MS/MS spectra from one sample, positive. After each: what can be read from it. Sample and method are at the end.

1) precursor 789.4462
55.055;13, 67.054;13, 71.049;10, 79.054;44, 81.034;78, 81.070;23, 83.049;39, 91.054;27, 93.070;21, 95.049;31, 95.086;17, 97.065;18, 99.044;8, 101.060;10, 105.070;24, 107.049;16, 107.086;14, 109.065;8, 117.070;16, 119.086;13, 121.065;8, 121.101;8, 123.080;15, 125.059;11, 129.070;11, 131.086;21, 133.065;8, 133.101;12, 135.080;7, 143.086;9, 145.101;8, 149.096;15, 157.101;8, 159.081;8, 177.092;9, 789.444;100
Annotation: Tentatively HO-PEG17-OH, OCCOCCOCCOCCOCCOCCOCCOCCOCCOCCOCCOCCOCCOCCOCCOCCOCCO (C34H70O18, [M+Na]+). This ion alone may not settle the call. Eluted at 3.3 min.
Annotated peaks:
- m/z 789.444 C34H70NaO18+ precursor
- m/z 177.092 C11H13O2+
- m/z 159.081 C11H11O+
- m/z 157.101 C12H13+
- m/z 149.096 C10H13O+
- m/z 145.101 C11H13+
- m/z 143.086 C11H11+
- m/z 135.080 C9H11O+
- m/z 133.065 C9H9O+
- m/z 131.086 C10H11+
- m/z 129.070 C10H9+
- m/z 125.059 C7H9O2+
- m/z 123.080 C8H11O+
- m/z 121.101 C9H13+
- m/z 121.065 C8H9O+
- m/z 119.086 C9H11+
- m/z 117.070 C9H9+
- m/z 109.065 C7H9O+
- m/z 107.086 C8H11+
- m/z 107.049 C7H7O+
- m/z 105.070 C8H9+
- m/z 101.060 C5H9O2+
- m/z 99.044 C5H7O2+
- m/z 97.065 C6H9O+
- m/z 95.086 C7H11+
- m/z 95.049 C6H7O+
- m/z 93.070 C7H9+
- m/z 91.054 C7H7+
- m/z 83.049 C5H7O+
- m/z 81.070 C6H9+
- m/z 81.034 C5H5O+
- m/z 79.054 C6H7+
- m/z 71.049 C4H7O+
- m/z 67.054 C5H7+
- m/z 55.055 C4H7+

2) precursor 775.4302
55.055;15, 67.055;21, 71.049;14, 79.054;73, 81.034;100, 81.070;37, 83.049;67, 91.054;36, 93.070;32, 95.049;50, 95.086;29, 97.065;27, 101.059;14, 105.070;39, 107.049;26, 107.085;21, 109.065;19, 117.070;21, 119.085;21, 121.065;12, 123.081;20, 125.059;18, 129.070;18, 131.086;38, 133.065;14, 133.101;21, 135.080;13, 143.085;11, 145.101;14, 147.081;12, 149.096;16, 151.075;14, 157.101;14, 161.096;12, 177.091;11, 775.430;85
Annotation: Low-mass fragments fit 157.101 C12H13+, 149.096 C10H13O+, 145.101 C11H13+, 143.085 C11H11+, 131.086 C10H11+, 129.070 C10H9+, 123.081 C8H11O+, 121.065 C8H9O+, 119.085 C9H11+, 117.070 C9H9+, 109.065 C7H9O+, 107.085 C8H11+, 107.049 C7H7O+, 105.070 C8H9+, 97.065 C6H9O+, 95.086 C7H11+, 95.049 C6H7O+, 93.070 C7H9+, 91.054 C7H7+, 83.049 C5H7O+, 81.070 C6H9+, 81.034 C5H5O+, 79.054 C6H7+, 71.049 C4H7O+, 67.055 C5H7+, 55.055 C4H7+. Possible markers: 91.054 (benzyl or tropylium). No formula scored well. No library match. Eluted at 3.3 min.

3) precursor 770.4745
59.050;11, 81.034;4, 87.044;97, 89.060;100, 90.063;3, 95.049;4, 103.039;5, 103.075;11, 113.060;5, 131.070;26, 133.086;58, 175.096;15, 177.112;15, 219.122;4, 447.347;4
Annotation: Tentative composition C33H72NO18+. Eluted at 3.3 min.
Annotated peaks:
- m/z 177.112 C8H17O4+
- m/z 175.096 C8H15O4+
- m/z 131.070 C6H11O3+
- m/z 113.060 C6H9O2+
- m/z 103.075 C5H11O2+
- m/z 103.039 C4H7O3+
- m/z 89.060 C4H9O2+
- m/z 87.044 C4H7O2+
- m/z 81.034 C5H5O+
- m/z 59.050 C3H7O+

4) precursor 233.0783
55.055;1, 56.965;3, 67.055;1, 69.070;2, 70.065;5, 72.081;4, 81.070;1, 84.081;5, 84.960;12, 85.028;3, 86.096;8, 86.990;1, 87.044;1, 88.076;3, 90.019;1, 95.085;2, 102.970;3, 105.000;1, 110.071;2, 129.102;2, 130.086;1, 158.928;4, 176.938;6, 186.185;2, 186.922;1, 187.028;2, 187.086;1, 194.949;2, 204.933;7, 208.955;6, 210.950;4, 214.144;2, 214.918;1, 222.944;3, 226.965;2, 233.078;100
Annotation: Low-mass fragments fit 130.086 C6H12NO2+, 129.102 C6H13N2O+, 110.071 C5H8N3+, 95.085 C7H11+, 88.076 C4H10NO+, 87.044 C4H7O2+, 86.096 C5H12N+, 85.028 C4H5O2+, 84.081 C5H10N+, 81.070 C6H9+, 72.081 C4H10N+, 70.065 C4H8N+, 69.070 C5H9+, 67.055 C5H7+, 55.055 C4H7+. Possible markers: 86.096 (leucine or isoleucine immonium), 84.081 (lysine or pipecolate immonium), 70.065 (proline immonium). No formula scored well. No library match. Eluted at 3.3 min.

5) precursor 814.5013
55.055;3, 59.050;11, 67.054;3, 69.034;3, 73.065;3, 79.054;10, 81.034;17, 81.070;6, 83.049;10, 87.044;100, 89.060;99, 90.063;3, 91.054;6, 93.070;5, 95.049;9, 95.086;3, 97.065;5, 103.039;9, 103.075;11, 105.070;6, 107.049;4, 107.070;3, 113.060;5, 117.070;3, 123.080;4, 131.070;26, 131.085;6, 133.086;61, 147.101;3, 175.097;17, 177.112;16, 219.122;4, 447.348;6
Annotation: Ion C35H76NO19+, likely [M+NH4]+ of C35H72O19; structure open. This scan alone may not settle the call. Eluted at 3.4 min.
Ranked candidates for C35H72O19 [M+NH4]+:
- OCCOCCOCCOCCOCCOCCOCCOCCOCCOCCOCCOCCOCCOCCOCCOCCOCC(O)CO (in silico) 6%
- OCCOCCOCCOCCOCC(COCCOCCOCCO)(COCCOCCOCCOCCO)COCCOCCOCCOCCO 4%
- something else 90%
Annotated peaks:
- m/z 447.348 C28H47O4+
- m/z 177.112 C8H17O4+
- m/z 175.097 C8H15O4+
- m/z 131.085 C10H11+
- m/z 131.070 C6H11O3+
- m/z 113.060 C6H9O2+
- m/z 107.049 C7H7O+
- m/z 105.070 C8H9+
- m/z 103.075 C5H11O2+
- m/z 103.039 C4H7O3+
- m/z 97.065 C6H9O+
- m/z 95.049 C6H7O+
- m/z 93.070 C7H9+
- m/z 91.054 C7H7+
- m/z 89.060 C4H9O2+
- m/z 87.044 C4H7O2+
- m/z 83.049 C5H7O+
- m/z 81.070 C6H9+
- m/z 81.034 C5H5O+
- m/z 79.054 C6H7+
- m/z 59.050 C3H7O+

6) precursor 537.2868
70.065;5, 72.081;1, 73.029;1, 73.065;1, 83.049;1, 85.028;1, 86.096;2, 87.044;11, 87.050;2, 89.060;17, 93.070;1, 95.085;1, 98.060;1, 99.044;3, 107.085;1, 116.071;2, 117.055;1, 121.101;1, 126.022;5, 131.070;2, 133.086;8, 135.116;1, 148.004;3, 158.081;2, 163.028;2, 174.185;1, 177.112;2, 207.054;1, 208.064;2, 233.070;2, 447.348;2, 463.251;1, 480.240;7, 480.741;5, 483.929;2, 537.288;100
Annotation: Low-mass fragments fit 158.081 C7H12NO3+, 131.070 C6H11O3+, 121.101 C9H13+, 116.071 C5H10NO2+, 99.044 C5H7O2+, 98.060 C5H8NO+, 95.085 C7H11+, 93.070 C7H9+, 89.060 C4H9O2+, 87.044 C4H7O2+, 86.096 C5H12N+, 85.028 C4H5O2+, 73.065 C4H9O+, 73.029 C3H5O2+, 72.081 C4H10N+, 70.065 C4H8N+. Possible markers: 89.060 (polyethylene glycol unit), 70.065 (proline immonium). No formula scored well. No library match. Eluted at 3.5 min.

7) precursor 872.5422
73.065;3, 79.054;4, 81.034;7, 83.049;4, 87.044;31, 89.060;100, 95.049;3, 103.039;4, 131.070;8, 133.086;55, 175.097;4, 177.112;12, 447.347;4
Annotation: [M+NH4]+ of C38H78O20, probably OCCOCCOCCOCCOCCOCCOCCOCCOCCOCCOCCOCCOCCOCCOCCOCCOCCOCCOCCO. Likely class: Organooxygen compounds. Eluted at 3.4 min.
Ranked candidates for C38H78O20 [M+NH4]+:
- OCCOCCOCCOCCOCCOCCOCCOCCOCCOCCOCCOCCOCCOCCOCCOCCOCCOCCOCCO 71%
- something else 29%
Annotated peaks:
- m/z 177.112 C8H17O4+ (*CCOCCOCCOCCO)
- m/z 131.070 C6H11O3+
- m/z 103.039 C4H7O3+
- m/z 89.060 C4H9O2+ (*CCOCCO)
- m/z 87.044 C4H7O2+
- m/z 81.034 C5H5O+

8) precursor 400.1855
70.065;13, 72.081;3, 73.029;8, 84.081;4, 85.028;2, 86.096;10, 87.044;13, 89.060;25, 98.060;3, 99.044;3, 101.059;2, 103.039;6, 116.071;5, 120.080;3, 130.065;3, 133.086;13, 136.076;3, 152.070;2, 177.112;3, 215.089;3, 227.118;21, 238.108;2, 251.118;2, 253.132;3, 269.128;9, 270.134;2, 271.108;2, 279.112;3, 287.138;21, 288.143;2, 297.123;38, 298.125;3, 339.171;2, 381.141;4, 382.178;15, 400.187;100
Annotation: Tentative composition C21H26N3O5+. Eluted at 3.4 min.
Ranked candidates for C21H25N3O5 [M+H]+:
- COC1=C(C)C(=O)C2=C(C1=O)C1COC3C4CC5C(C(C2N2CCOC52)N13)N4C 10%
- something else 90%
Annotated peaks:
- m/z 400.187 C21H26N3O5+ precursor
- m/z 382.178 C21H24N3O4+ (H2O lost)
- m/z 339.171 C20H23N2O3+ (CH3NO2 lost)
- m/z 297.123 C17H17N2O3+ (C4H9NO2 lost)
- m/z 287.138 C16H19N2O3+ (C5H7NO2 lost)
- m/z 279.112 C17H15N2O2+ (C4H11NO3 lost)
- m/z 271.108 C15H15N2O3+ (C6H11NO2 lost)
- m/z 269.128 C16H17N2O2+ (C5H9NO3 lost)
- m/z 253.132 C16H17N2O+ (C5H9NO4 lost)
- m/z 251.118 C16H15N2O+ (C5H11NO4 lost)
- m/z 238.108 C12H16NO4+ (C9H10N2O lost)
- m/z 227.118 C14H15N2O+ (C7H11NO4 lost)
- m/z 152.070 C8H10NO2+
- m/z 136.076 C8H10NO+
- m/z 130.065 C9H8N+
- m/z 120.080 C8H10N+
- m/z 116.071 C5H10NO2+
- m/z 103.039 C4H7O3+
- m/z 101.059 C5H9O2+
- m/z 99.044 C5H7O2+
- m/z 98.060 C5H8NO+
- m/z 87.044 C4H7O2+
- m/z 86.096 C5H12N+
- m/z 85.028 C4H5O2+
- m/z 84.081 C5H10N+
- m/z 73.029 C3H5O2+
- m/z 72.081 C4H10N+
- m/z 70.065 C4H8N+

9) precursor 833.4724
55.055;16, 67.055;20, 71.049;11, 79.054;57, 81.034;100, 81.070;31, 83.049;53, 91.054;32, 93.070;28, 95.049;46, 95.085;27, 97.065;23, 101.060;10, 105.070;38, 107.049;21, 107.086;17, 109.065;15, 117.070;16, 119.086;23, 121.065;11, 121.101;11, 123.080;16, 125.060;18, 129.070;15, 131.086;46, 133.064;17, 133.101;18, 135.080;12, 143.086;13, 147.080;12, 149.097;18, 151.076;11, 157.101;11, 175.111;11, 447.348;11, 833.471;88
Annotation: Tentatively OCCOCCOCCOCCOCCOCCOCCOCCOCCOCCOCCOCCOCCOCCOCCOCCOCCOCCO (C36H74O19, [M+Na]+). Likely class: Organooxygen compounds. This ion alone may not settle the call. Eluted at 3.4 min.
Annotated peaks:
- m/z 833.471 C36H74NaO19+ precursor
- m/z 447.348 C28H47O4+
- m/z 175.111 C12H15O+
- m/z 157.101 C12H13+
- m/z 151.076 C9H11O2+
- m/z 149.097 C10H13O+
- m/z 147.080 C10H11O+
- m/z 143.086 C11H11+
- m/z 135.080 C9H11O+
- m/z 133.064 C9H9O+
- m/z 131.086 C10H11+
- m/z 129.070 C10H9+
- m/z 125.060 C7H9O2+
- m/z 123.080 C8H11O+
- m/z 121.101 C9H13+
- m/z 121.065 C8H9O+
- m/z 119.086 C9H11+
- m/z 117.070 C9H9+
- m/z 109.065 C7H9O+
- m/z 107.086 C8H11+
- m/z 107.049 C7H7O+
- m/z 105.070 C8H9+
- m/z 101.060 C5H9O2+
- m/z 97.065 C6H9O+
- m/z 95.085 C7H11+
- m/z 95.049 C6H7O+
- m/z 93.070 C7H9+
- m/z 91.054 C7H7+
- m/z 83.049 C5H7O+
- m/z 81.070 C6H9+
- m/z 81.034 C5H5O+
- m/z 79.054 C6H7+
- m/z 71.049 C4H7O+
- m/z 67.055 C5H7+
- m/z 55.055 C4H7+

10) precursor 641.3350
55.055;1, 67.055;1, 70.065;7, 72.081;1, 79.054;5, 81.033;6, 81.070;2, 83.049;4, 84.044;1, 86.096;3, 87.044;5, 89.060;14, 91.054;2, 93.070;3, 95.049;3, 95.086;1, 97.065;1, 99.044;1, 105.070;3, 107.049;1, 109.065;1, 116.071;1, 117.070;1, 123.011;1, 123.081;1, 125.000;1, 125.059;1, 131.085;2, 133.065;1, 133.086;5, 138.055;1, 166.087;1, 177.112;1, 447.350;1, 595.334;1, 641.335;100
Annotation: Low-mass fragments fit 166.087 C9H12NO2+, 138.055 C7H8NO2+, 131.085 C10H11+, 123.081 C8H11O+, 117.070 C9H9+, 116.071 C5H10NO2+, 109.065 C7H9O+, 107.049 C7H7O+, 105.070 C8H9+, 99.044 C5H7O2+, 97.065 C6H9O+, 95.086 C7H11+, 95.049 C6H7O+, 93.070 C7H9+, 91.054 C7H7+, 89.060 C4H9O2+, 87.044 C4H7O2+, 86.096 C5H12N+, 84.044 C4H6NO+, 83.049 C5H7O+, 81.070 C6H9+, 81.033 C5H5O+, 79.054 C6H7+, 72.081 C4H10N+, 70.065 C4H8N+, 67.055 C5H7+, 55.055 C4H7+. Possible markers: 89.060 (polyethylene glycol unit), 86.096 (leucine or isoleucine immonium), 70.065 (proline immonium). No formula scored well. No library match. Eluted at 3.3 min.

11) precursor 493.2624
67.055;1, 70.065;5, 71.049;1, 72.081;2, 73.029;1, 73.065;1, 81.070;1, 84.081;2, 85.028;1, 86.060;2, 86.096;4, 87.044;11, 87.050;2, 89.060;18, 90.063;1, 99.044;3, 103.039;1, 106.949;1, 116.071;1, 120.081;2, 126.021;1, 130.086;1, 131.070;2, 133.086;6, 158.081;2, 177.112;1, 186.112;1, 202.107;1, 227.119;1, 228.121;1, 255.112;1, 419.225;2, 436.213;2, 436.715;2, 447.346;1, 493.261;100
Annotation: Low-mass fragments fit 158.081 C7H12NO3+, 131.070 C6H11O3+, 120.081 C8H10N+, 116.071 C5H10NO2+, 99.044 C5H7O2+, 89.060 C4H9O2+, 87.044 C4H7O2+, 86.096 C5H12N+, 86.060 C4H8NO+, 85.028 C4H5O2+, 84.081 C5H10N+, 73.029 C3H5O2+, 72.081 C4H10N+, 70.065 C4H8N+. Possible markers: 89.060 (polyethylene glycol unit), 86.096 (leucine or isoleucine immonium), 70.065 (proline immonium). No formula scored well. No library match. Eluted at 3.4 min.

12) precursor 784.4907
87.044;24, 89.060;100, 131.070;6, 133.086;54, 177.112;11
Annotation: [M+NH4]+ of C34H70O18, probably HO-PEG17-OH, OCCOCCOCCOCCOCCOCCOCCOCCOCCOCCOCCOCCOCCOCCOCCOCCOCCO. Likely class: Organooxygen compounds. Eluted at 3.3 min.
Ranked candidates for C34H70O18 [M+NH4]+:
- HO-PEG17-OH, OCCOCCOCCOCCOCCOCCOCCOCCOCCOCCOCCOCCOCCOCCOCCOCCOCCO 87%
- something else 13%
Annotated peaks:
- m/z 177.112 C8H17O4+ (*CCOCCOCCOCCO)
- m/z 131.070 C6H11O3+
- m/z 89.060 C4H9O2+ (*CCOCCO)
- m/z 87.044 C4H7O2+

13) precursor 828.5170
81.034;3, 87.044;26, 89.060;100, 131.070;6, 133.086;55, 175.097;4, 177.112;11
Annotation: [M+NH4]+ of C36H74O19, probably OCCOCCOCCOCCOCCOCCOCCOCCOCCOCCOCCOCCOCCOCCOCCOCCOCCOCCO. Likely class: Organooxygen compounds. Eluted at 3.4 min.
Ranked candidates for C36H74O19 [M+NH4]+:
- OCCOCCOCCOCCOCCOCCOCCOCCOCCOCCOCCOCCOCCOCCOCCOCCOCCOCCO 70%
- something else 30%
Annotated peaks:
- m/z 177.112 C8H17O4+ (*CCOCCOCCOCCO)
- m/z 131.070 C6H11O3+
- m/z 89.060 C4H9O2+ (*CCOCCO)
- m/z 87.044 C4H7O2+

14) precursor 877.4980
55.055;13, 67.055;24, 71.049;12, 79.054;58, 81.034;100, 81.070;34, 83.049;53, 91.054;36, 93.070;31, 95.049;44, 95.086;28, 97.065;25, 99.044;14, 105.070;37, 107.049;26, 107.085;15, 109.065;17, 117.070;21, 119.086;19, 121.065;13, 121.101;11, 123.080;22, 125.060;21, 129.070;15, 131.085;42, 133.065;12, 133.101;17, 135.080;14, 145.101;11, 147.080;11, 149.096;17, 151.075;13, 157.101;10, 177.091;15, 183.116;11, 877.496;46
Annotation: Tentatively OCCOCCOCCOCCOCCOCCOCCOCCOCCOCCOCCOCCOCCOCCOCCOCCOCCOCCOCCO (C38H78O20, [M+Na]+). Likely class: Organooxygen compounds. This ion alone may not settle the call. Eluted at 3.4 min.
Annotated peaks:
- m/z 877.496 C38H78NaO20+ precursor
- m/z 183.116 C14H15+
- m/z 177.091 C11H13O2+
- m/z 157.101 C12H13+
- m/z 151.075 C9H11O2+
- m/z 149.096 C10H13O+
- m/z 147.080 C10H11O+
- m/z 145.101 C11H13+
- m/z 135.080 C9H11O+
- m/z 133.065 C9H9O+
- m/z 131.085 C10H11+
- m/z 129.070 C10H9+
- m/z 125.060 C7H9O2+
- m/z 123.080 C8H11O+
- m/z 121.101 C9H13+
- m/z 121.065 C8H9O+
- m/z 119.086 C9H11+
- m/z 117.070 C9H9+
- m/z 109.065 C7H9O+
- m/z 107.085 C8H11+
- m/z 107.049 C7H7O+
- m/z 105.070 C8H9+
- m/z 99.044 C5H7O2+
- m/z 97.065 C6H9O+
- m/z 95.086 C7H11+
- m/z 95.049 C6H7O+
- m/z 93.070 C7H9+
- m/z 91.054 C7H7+
- m/z 83.049 C5H7O+
- m/z 81.070 C6H9+
- m/z 81.034 C5H5O+
- m/z 79.054 C6H7+
- m/z 71.049 C4H7O+
- m/z 67.055 C5H7+
- m/z 55.055 C4H7+

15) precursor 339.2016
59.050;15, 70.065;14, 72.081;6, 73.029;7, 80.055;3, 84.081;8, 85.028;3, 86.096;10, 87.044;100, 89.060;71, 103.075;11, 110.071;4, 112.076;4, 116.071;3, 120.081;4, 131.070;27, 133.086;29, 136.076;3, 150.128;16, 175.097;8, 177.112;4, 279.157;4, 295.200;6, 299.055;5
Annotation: Low-mass fragments fit 150.128 C10H16N+, 131.070 C6H11O3+, 103.075 C5H11O2+, 89.060 C4H9O2+, 87.044 C4H7O2+, 86.096 C5H12N+, 84.081 C5H10N+, 73.029 C3H5O2+, 72.081 C4H10N+, 70.065 C4H8N+, 59.050 C3H7O+. Possible markers: 89.060 (polyethylene glycol unit). Ranked ion formulas (unconfirmed): C16H27N4O4+, score 0.21. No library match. Eluted at 3.4 min.

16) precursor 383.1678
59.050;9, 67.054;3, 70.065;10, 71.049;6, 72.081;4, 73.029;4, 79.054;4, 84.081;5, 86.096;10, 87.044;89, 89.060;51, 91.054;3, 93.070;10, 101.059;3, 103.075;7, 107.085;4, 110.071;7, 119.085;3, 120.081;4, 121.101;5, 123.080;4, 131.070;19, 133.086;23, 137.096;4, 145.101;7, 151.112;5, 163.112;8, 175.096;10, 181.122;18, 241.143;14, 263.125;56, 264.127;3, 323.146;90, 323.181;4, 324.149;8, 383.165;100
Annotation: Precursor loses C2H4O2 to 323.146. Low-mass fragments fit 163.112 C11H15O+, 151.112 C10H15O+, 145.101 C11H13+, 131.070 C6H11O3+, 121.101 C9H13+, 110.071 C5H8N3+, 103.075 C5H11O2+, 93.070 C7H9+, 89.060 C4H9O2+, 87.044 C4H7O2+, 86.096 C5H12N+, 84.081 C5H10N+, 71.049 C4H7O+, 70.065 C4H8N+, 59.050 C3H7O+. Possible markers: 89.060 (polyethylene glycol unit). No formula scored well. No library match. Eluted at 3.5 min.

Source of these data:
Organism: Homo sapiens
Instrument: Q Exactive
Study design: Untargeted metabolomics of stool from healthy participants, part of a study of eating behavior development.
This injection: material: stool; method: C18 RP-UHPLC, Q Exactive, positive mode; extract: ethanol-water (9:1); clinical group: healthy
Data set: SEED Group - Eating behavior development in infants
